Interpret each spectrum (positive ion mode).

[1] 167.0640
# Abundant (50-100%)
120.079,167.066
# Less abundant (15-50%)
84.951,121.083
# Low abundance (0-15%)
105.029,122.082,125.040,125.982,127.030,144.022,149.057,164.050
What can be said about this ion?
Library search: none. Candidate ion formulas, none certain: C8H11N2S+, score 0.24. Elutes at 0.7 min.

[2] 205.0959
# Abundant (50-100%)
188.068 [C11H10NO2+ (loss of NH3)]
# Less abundant (15-50%)
146.058 [C9H8NO+ (loss of C2H5NO)],205.094 [precursor]
# Low abundance (0-15%)
105.029,114.056 [C5H8NO2+ (loss of C6H5N)],118.058,118.970,131.076,142.065 [C10H8N+ (loss of CH5NO2)],144.083,159.088,163.003,163.938,168.044,170.056,187.025,189.068,195.986
Identity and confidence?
Likely Tryptophan, NC(Cc1c[nH]c2ccccc12)C(=O)O (C11H12N2O2, [M+H]+). Class: Indoles and derivatives. This scan alone may not settle the call. Elutes at 1.3 min.
Chance of each structure for C11H12N2O2 [M+H]+: 87% Tryptophan, NC(Cc1c[nH]c2ccccc12)C(=O)O | 13% none of these

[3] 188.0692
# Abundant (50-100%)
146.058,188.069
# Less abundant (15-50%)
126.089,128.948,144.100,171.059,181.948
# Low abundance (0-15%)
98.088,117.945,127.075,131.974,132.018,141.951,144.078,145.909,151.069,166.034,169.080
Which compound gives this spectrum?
The ion is C11H10NO2+. This scan alone may not settle the call. Elutes at 1.3 min.

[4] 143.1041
# Abundant (50-100%)
97.099,125.093 [C6H14NaO+ (loss of H2O)],143.102 [precursor]
# Less abundant (15-50%)
85.060,107.083
# Low abundance (0-15%)
95.085,98.099,113.961,117.959
Identity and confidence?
Tentative composition C6H16NaO2+. Another ion of the same compound would help confirm this. Elutes at 1.4 min.

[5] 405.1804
# Abundant (50-100%)
245.070 [C16H9N2O+ (loss of C8H16O3)]
# Less abundant (15-50%)
181.051,217.080,263.080 [C16H11N2O2+ (loss of C8H14O2)],359.173 [C23H23N2O2+ (loss of CH2O2)]
# Low abundance (0-15%)
149.059 [C9H9O2+],164.982,183.094,184.984,188.063,225.061,235.078,264.078,290.997,341.171,350.976,360.182,395.004
What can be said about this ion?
Tentative composition C24H25N2O4+. This scan alone may not settle the call. Elutes at 1.5 min.

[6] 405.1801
# Abundant (50-100%)
245.070 [C16H9N2O+ (loss of C8H16O3)],263.080 [C16H11N2O2+ (loss of C8H14O2)]
# Less abundant (15-50%)
217.073 [C15H9N2+ (loss of C9H16O4)],264.084,359.178
# Low abundance (0-15%)
163.072,199.065,227.994,233.029,235.081,246.073,247.084 [C16H11N2O+ (loss of C8H14O3)],283.056,286.938,311.023,311.080,341.166 [C23H21N2O+ (loss of CH2O2 + H2O)],389.099
Annotation?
Tentative composition C24H25N2O4+. This scan alone may not settle the call. Elutes at 1.5 min.

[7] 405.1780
# Abundant (50-100%)
245.072 [C16H9N2O+ (loss of C8H16O3)],263.079 [C16H11N2O2+ (loss of C8H14O2)]
# Less abundant (15-50%)
199.064,217.072,359.179
# Low abundance (0-15%)
169.088,203.064,218.059 [C15H8NO+ (loss of C9H17NO3)],235.084 [C15H11N2O+ (loss of C9H14O3)],253.091,257.054 [C13H9N2O4+ (loss of C11H16)],259.092,260.985,263.030,313.006,326.040,329.128 [C21H17N2O2+ (loss of C3H8O2)],360.197
What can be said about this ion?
Tentative composition C24H25N2O4+. This scan alone may not settle the call. Elutes at 1.5 min.

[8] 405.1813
# Abundant (50-100%)
245.068 [C16H9N2O+ (loss of C8H16O3)],263.078 [C16H11N2O2+ (loss of C8H14O2)]
# Less abundant (15-50%)
199.062,217.072,359.173 [C23H23N2O2+ (loss of CH2O2)],405.178 [precursor]
# Low abundance (0-15%)
143.102,149.059 [C9H9O2+],163.074 [C10H11O2+],165.079,176.989,183.093,200.069,235.084 [C15H11N2O+ (loss of C9H14O3)],246.070,266.057,292.008,303.096
Identity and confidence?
Tentative composition C24H25N2O4+. This scan alone may not settle the call. Elutes at 1.5 min.

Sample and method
Species: Homo sapiens
Acquired on: maXis
Sample: clinical group: healthy; material: skin
Dataset: DrugMetabolism
Tags: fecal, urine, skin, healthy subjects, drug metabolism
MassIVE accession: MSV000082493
